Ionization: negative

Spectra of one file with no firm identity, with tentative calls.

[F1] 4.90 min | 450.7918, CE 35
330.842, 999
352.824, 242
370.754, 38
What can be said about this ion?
Likely inorganic or metal-containing ion. Confidence 0.80.

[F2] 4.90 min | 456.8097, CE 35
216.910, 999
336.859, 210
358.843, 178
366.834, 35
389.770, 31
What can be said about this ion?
Likely inorganic or metal-containing ion. Confidence 0.80.

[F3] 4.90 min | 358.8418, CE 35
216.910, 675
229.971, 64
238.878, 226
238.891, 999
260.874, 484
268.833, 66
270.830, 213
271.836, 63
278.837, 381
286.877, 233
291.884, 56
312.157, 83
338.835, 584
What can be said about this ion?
Likely inorganic or metal-containing ion. Confidence 0.65.
